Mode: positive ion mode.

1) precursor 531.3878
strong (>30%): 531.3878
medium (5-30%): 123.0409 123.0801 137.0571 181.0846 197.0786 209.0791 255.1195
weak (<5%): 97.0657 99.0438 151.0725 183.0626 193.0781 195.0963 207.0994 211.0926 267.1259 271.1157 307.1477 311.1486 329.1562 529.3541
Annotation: Fragments with one fitting formula: 97.0657 C6H9O+. No formula scored well. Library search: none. Retention time: 348 s.

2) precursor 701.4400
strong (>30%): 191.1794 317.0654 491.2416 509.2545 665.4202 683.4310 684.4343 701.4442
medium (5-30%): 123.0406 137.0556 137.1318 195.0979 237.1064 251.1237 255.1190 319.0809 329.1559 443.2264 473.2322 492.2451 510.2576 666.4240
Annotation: Losses from the precursor: H2O to 683.4310, 2 H2O to 665.4202. Fragments with one fitting formula: 137.1318 C10H17+. No formula scored well. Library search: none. Retention time: 404 s.

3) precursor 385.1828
strong (>30%): 121.0631 [C6H10NaO+] 123.0408 137.0565 181.0806 183.0629 197.0776 255.1194
medium (5-30%): 109.1017 [C8H13+] 125.0204 [C4H6NaO3+] 138.0634 139.0703 164.0795 165.0546 [C9H9O3+] 177.0878 [C9H14NaO2+] 179.0647 179.1007 195.1002 209.0775 225.0749 237.1075 253.1050 [C11H18NaO5+] 385.1805 [precursor]
Annotation: Tentative composition C17H30NaO8+. Retention time: 404 s.

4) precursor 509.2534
strong (>30%): 109.0643 [C7H9O+] 193.1581 [C13H21O+]
medium (5-30%): 95.0476 95.0847 [C7H11+] 97.0644 [C6H9O+] 97.1013 [C7H13+] 109.1003 [C8H13+] 123.0799 137.0946 [C9H13O+] 175.1484 [C13H19+] 194.1614
weak (<5%): 81.0697 [C6H9+] 93.0697 [C7H9+] 96.0891 105.0699 [C8H9+] 110.0699 119.0847 121.1017 123.0405 133.1005 [C10H13+] 135.1149 151.1107
Annotation: [M+H]+ of C30H36O7; best candidate, uncertain: Phenylpyropene B, CC(=O)OCC1(C)C(OC(C)=O)CCC2(C)C3Cc4c(cc(-c5ccccc5)oc4=O)OC3(C)CCC12. This scan alone may not settle the call. Retention time: 323 s.
Structure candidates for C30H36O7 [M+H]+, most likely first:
- Phenylpyropene B, CC(=O)OCC1(C)C(OC(C)=O)CCC2(C)C3Cc4c(cc(-c5ccccc5)oc4=O)OC3(C)CCC12, p=65%
- other, p=35%

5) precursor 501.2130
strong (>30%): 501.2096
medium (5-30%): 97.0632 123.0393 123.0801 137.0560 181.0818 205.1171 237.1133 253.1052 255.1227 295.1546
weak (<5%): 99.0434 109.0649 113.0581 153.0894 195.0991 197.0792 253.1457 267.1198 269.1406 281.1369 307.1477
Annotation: No formula scored well. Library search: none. Retention time: 250 s.

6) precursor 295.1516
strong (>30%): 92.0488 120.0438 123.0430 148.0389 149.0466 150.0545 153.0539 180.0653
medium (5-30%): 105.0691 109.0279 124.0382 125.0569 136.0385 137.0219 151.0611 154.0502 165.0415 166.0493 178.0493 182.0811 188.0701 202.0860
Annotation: Fragments with one fitting formula: 92.0488 C6H6N+. No formula scored well. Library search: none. Retention time: 237 s.

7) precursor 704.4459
strong (>30%): 704.4451 [precursor]
medium (5-30%): 123.0405
weak (<5%): 137.0558 181.0832 191.1751 195.0967 197.0775 209.0746 253.1371 [C9H21N2O6+] 255.1191 265.1771 267.1177 269.1385 [C14H21O5+] 283.1177 [C14H19O6+] 293.1672 295.1530 311.1483 [C16H23O6+] 329.1556 341.1592 385.1806 387.1991 577.3490
Annotation: Tentative composition C36H63N3NaO9+. This scan alone may not settle the call. Retention time: 359 s.
Structure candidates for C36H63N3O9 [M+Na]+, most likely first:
- Enniatin A, CCC(C)C1C(=O)OC(C(C)C)C(=O)N(C)C(C(C)CC)C(=O)OC(C(C)C)C(=O)N(C)C(C(C)CC)C(=O)OC(C(C)C)C(=O)N1C, p=14%
- CCC(C)C1OC(=O)C(C(C)C)N(C)C(=O)C(C(C)CC)OC(=O)C(C(C)C)N(C)C(=O)C(C(C)CC)OC(=O)C(C(C)C)N(C)C1=O, p=7%
- Enniatin C, CC(C)CC1C(=O)OC(C(C)C)C(=O)N(C)C(CC(C)C)C(=O)OC(C(C)C)C(=O)N(C)C(CC(C)C)C(=O)OC(C(C)C)C(=O)N1C, p=4%
- other, p=75%

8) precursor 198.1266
strong (>30%): 130.0650 [C9H8N+ (loss of C5H8)]
medium (5-30%): 67.9352 93.0696 [C7H9+] 95.0483 103.0544 [C8H7+ (loss of C6H9N)] 105.0445 109.0635 116.9775 121.0970 123.0807 131.0683 139.0744
Annotation: Tentative composition C14H16N+. May be an in-source fragment. Retention time: 205 s.

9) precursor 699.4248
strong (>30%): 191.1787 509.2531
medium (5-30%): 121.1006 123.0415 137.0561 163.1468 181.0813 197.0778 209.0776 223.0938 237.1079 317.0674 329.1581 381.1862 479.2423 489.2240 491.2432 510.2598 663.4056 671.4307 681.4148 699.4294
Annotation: Losses from the precursor: H2O to 681.4148. Fragments with one fitting formula: 121.1006 C9H13+. No formula scored well. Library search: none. Retention time: 387 s.

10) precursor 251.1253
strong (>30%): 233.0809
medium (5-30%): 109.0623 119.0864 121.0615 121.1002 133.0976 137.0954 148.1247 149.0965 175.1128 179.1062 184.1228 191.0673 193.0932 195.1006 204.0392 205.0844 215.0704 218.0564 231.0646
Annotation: No formula scored well. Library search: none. Retention time: 234 s.

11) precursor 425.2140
strong (>30%): 123.0414 179.0665 181.0839 195.0984 235.1302 [C12H20NaO3+] 237.1093 295.1522
medium (5-30%): 123.0765 137.0539 165.0887 [C8H14NaO2+] 177.0901 [C11H13O2+] 179.1033 [C9H16NaO2+] 183.0618 193.0829 209.0770 223.0936 251.1246 [C12H20NaO4+] 253.1077 [C13H17O5+] 255.1183 267.1201 293.1399 423.2362
Annotation: C20H34NaO8+; most likely C20H34O8 as [M+Na]+. No structure assigned. Retention time: 407 s.

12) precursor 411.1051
strong (>30%): 381.0575 [C18H14NaO8+ (loss of C2H6)] 411.1049 [precursor]
medium (5-30%): 123.0800 382.0610
weak (<5%): 91.0547 [C7H7+] 107.0841 109.0641 [C7H9O+] 121.0997 123.0396 137.0976 139.0766 145.0991 161.0906 181.0833 193.0845 209.0760 222.1237 223.0918 237.1084 396.0813 [C19H17NaO8+•] 409.1764 409.2234
Annotation: [M+Na]+ of C20H20O8; best candidate, uncertain: 3-O-methylfunicone, CC=Cc1occ(C(=O)c2c(OC)cc(OC)cc2C(=O)OC)c(=O)c1OC. Retention time: 253 s.
Structure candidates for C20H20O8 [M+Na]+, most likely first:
- 3-O-methylfunicone, CC=Cc1occ(C(=O)c2c(OC)cc(OC)cc2C(=O)OC)c(=O)c1OC, p=55%
- COc1ccc(-c2oc3c(OC)c(OC)cc(OC)c3c(=O)c2O)cc1OC, p=6%
- other, p=39%

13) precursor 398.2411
strong (>30%): 398.2416 [precursor]
medium (5-30%): 113.0598 [C6H9O2+] 115.0744 [C6H11O2+] 123.0794 125.0938 [C6H14NaO+] 133.0984 137.0565 151.0768 163.0727 [C8H12NaO2+] 179.1038 [C9H16NaO2+] 181.0822 209.0792 225.1138 379.3108
weak (<5%): 121.1014 [C9H13+] 122.1077 123.0417 155.0690 [C8H11O3+] 189.1266 [C13H17O+] 193.1267 213.0241 255.1245
Annotation: [M+Na]+ of C21H33N3O3; best candidate, uncertain: CC(C)(C)C(=O)Nc1cc(NC(=O)C(C)(C)C)cc(NC(=O)C(C)(C)C)c1. This ion alone may not settle the call. Retention time: 267 s.

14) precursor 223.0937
strong (>30%): 115.0532 [C9H7+] 117.0699 [C9H9+] 127.0532 [C10H7+ (loss of H9NaO4)] 145.0641 [C10H9O+ (loss of H7NaO3)] 155.0594
medium (5-30%): 91.0537 [C7H7+] 116.0594 118.0732 144.0554 146.0676 147.0440 156.0630 160.0536 161.0602 163.0711 173.0595 191.0673 [C9H12NaO3+ (loss of CH4O)] 192.0726 203.0715 206.0565 221.0799
weak (<5%): 129.0689 [C10H9+ (loss of H7NaO4)]
Annotation: C10H16NaO4+; most likely C10H16O4 as [M+Na]+. No structure assigned. This scan alone may not settle the call. Retention time: 164 s.

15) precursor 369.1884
strong (>30%): 209.1898 [C14H25O+] 255.1969 [C15H27O3+] 369.1888 [precursor]
medium (5-30%): 109.1002 [C8H13+] 121.1009 [C9H13+] 123.0819 133.1005 [C10H13+] 135.1189 137.0965 [C9H13O+] 169.0115 191.1767 210.1915 237.1848 [C15H25O2+] 247.1711 256.1956 265.1781 279.1933 293.1736 307.1867 [C16H28NaO4+ (loss of CH2O3)] 313.1704 323.1832 [C16H28NaO5+ (loss of CH2O2)] 351.1773 [C17H28NaO6+ (loss of H2O)]
Annotation: Tentatively 3-Hydroxytetradecane-1,3,4-tricarboxylate, CCCCCCCCCCC(C(=O)O)C(O)(CCC(=O)O)C(=O)O or a related isomer (C17H30O7, [M+Na]+). Retention time: 259 s.
Structure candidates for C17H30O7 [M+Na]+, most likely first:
- 3-Hydroxytetradecane-1,3,4-tricarboxylate, CCCCCCCCCCC(C(=O)O)C(O)(CCC(=O)O)C(=O)O, p=37%
- 2-hydroxytetradecane-1,2,3-tricarboxylic acid, CCCCCCCCCCCC(C(=O)O)C(O)(CC(=O)O)C(=O)O, p=12%
- other, p=51%

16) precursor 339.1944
strong (>30%): 171.0798 [C12H11O+] 185.0954 [C13H13O+]
medium (5-30%): 107.0843 [C8H11+] 109.0999 [C8H13+] 121.0644 [C8H9O+] 121.0983 123.0783 172.0820 186.1007 197.0970 [C14H13O+] 209.0739 211.1080 213.0906 [C14H13O2+] 214.0925 223.0889 237.1276 [C17H17O+] 293.1878 [C21H25O+ (loss of CH2O2)] 321.1870 337.1614
weak (<5%): 81.0712 137.0945 [C9H13O+] 163.0741 [C10H11O2+]
Annotation: C22H27O3+; most likely C22H26O3 as [M+H]+. No structure assigned. Retention time: 310 s.
Structure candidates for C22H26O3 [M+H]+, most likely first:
- CC#CC1(O)CCC2C3C=CC4=CC(=O)C=CC4(C)C3C(O)CC21C, p=22%
- CC12C=CC(=O)C=C1C=CC1C2CCC2(C)C1CCC21CCC(=O)O1, p=13%
- other, p=65%

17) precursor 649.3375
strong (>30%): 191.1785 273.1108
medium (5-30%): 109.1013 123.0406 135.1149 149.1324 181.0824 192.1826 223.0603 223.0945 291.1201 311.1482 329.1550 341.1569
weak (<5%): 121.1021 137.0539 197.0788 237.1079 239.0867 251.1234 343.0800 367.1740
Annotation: Fragments with one fitting formula: 149.1324 C11H17+, 109.1013 C8H13+. No formula scored well. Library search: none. Retention time: 368 s.

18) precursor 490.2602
strong (>30%): 148.0387 [C8H6NO2+] 490.2598 [precursor]
medium (5-30%): 122.0594 [C7H8NO+] 202.0499 [C11H8NO3+] 339.1956 [C22H27O3+] 369.2066 [C23H29O4+] 370.2105
weak (<5%): 97.0650 [C6H9O+] 106.0290 [C6H4NO+] 123.0795 133.1000 [C10H13+] 147.0431 [C9H7O2+] 149.0403 187.1484 [C14H19+] 203.0564 205.1592 [C14H21O+] 321.1867 322.1849 340.1987 351.1918 442.2353 [C29H32NO3+ (loss of CH4O2)] 460.2525
Annotation: C30H36NO5+; most likely C30H35NO5 as [M+H]+. No structure assigned. Retention time: 251 s.
Structure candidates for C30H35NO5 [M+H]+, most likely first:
- decaturin C, CC1=CCC2C34CCC(O)(OC3)C(C)(C)C4CCC2(C)C12Cc1c(cc(-c3cccnc3)oc1=O)O2, p=15%
- CC1=CCC2C3(C)CCC(=O)C(C)(C)C3CCC2(C)C12Oc1cc(-c3cccnc3)oc(=O)c1C2O (in silico), p=3%
- other, p=82%

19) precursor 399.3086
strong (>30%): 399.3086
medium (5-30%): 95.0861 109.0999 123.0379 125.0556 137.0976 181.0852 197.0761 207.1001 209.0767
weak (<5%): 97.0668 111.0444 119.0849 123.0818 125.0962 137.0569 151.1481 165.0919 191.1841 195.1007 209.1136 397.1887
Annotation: Fragments with one fitting formula: 151.1481 C11H19+, 119.0849 C9H11+, 111.0444 C6H7O2+, 95.0861 C7H11+. No formula scored well. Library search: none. Retention time: 344 s.

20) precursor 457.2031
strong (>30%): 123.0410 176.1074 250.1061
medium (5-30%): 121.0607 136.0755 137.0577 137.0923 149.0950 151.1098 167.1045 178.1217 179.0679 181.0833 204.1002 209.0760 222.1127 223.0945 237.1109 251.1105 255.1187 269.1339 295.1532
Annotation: No formula scored well. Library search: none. Retention time: 352 s.

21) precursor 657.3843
strong (>30%): 209.1889 [C14H25O+] 237.1841 [C15H25O2+] 255.1955 [C15H27O3+]
medium (5-30%): 97.1010 [C7H13+] 123.0420 137.0568 181.0848 183.0680 209.0780 210.1924 223.0956 237.1086 247.1668 [C16H23O2+] 256.1998 263.1622 [C16H23O3+] 265.1802 [C16H25O3+] 267.1185 283.1897 [C16H27O4+] 293.1737 [C17H25O4+] 295.1512 [C16H23O5+] 311.1841 [C17H27O5+] 369.1877 [C19H29O7+]
Annotation: The ion is C34H57O12+. This scan alone may not settle the call. Retention time: 260 s.
Structure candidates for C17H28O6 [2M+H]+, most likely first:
- CCCCCCCCCCC(C(=O)O)C1(C(=O)O)CCC(=O)O1, p=30%
- 2,16-dioxoheptadecanedioic acid, O=C(O)C(=O)CCCCCCCCCCCCCC(=O)C(=O)O, p=4%
- other, p=66%

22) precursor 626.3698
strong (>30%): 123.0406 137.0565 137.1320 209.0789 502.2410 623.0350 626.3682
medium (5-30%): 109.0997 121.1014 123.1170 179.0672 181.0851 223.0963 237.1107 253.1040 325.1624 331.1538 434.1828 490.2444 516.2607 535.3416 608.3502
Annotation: Fragments with one fitting formula: 137.1320 C10H17+, 123.1170 C9H15+, 121.1014 C9H13+. No formula scored well. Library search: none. Retention time: 346 s.

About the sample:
Species: Myrmecridium schulzeri
Acquired on: impact HD
Preparation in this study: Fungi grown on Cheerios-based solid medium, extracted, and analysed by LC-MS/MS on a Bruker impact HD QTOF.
Medium: Cheerios-based medium
Material: fungal culture extract
Study: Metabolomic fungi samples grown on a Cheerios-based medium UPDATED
